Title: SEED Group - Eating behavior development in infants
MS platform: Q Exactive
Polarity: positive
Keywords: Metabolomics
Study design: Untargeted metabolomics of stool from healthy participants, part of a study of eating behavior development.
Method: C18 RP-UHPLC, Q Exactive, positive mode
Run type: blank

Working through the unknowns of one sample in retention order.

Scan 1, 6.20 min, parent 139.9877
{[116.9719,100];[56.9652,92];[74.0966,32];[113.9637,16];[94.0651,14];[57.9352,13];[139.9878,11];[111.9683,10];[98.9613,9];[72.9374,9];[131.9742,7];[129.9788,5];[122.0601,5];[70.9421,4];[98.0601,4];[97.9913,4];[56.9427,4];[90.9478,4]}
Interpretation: Likely inorganic or metal-containing ion.

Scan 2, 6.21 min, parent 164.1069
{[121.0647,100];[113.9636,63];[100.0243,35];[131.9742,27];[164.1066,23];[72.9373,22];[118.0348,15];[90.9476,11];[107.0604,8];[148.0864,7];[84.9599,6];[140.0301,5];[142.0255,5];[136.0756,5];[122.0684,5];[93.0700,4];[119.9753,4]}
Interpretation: Best ion formula, uncertain: C10H14NO+. Some main peaks are unassigned, so the spectrum may be mixed.

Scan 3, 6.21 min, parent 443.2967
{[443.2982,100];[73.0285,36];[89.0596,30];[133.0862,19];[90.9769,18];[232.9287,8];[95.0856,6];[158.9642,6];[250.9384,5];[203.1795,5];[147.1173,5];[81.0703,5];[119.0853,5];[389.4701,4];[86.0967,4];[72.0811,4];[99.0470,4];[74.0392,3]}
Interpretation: By mass alone: 147.1173 C11H15+, 133.0862 C6H13O3+, 119.0853 C9H11+, 95.0856 C7H11+, 89.0596 C4H9O2+, 86.0967 C5H12N+, 81.0703 C6H9+, 73.0285 C3H5O2+, 72.0811 C4H10N+. Possible markers: 133.0862 (polyethylene glycol unit), 89.0596 (polyethylene glycol unit).

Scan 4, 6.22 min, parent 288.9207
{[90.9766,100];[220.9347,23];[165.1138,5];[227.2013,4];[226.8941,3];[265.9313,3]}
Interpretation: Likely inorganic or metal-containing ion.

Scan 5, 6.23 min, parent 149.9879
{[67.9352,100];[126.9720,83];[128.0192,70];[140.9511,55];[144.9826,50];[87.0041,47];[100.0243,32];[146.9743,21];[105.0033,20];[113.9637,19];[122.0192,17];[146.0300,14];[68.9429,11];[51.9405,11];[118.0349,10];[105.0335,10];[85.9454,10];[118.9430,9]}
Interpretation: Likely inorganic or metal-containing ion.

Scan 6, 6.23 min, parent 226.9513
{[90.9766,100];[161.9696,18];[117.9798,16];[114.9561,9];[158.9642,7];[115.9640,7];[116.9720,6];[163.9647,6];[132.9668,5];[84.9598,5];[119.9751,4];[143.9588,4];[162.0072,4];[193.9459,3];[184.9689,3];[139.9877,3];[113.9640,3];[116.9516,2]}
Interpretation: Likely inorganic or metal-containing ion.

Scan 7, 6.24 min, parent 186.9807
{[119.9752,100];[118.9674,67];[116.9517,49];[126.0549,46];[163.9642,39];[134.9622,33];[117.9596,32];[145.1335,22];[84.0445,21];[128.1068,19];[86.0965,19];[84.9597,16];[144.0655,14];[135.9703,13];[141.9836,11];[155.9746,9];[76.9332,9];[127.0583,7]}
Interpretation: Likely inorganic or metal-containing ion.

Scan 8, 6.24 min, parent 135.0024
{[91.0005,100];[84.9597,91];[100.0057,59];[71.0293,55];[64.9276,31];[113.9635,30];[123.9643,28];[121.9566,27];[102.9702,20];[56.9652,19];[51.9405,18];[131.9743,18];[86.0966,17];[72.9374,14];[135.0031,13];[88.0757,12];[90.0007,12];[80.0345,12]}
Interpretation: Unassigned.
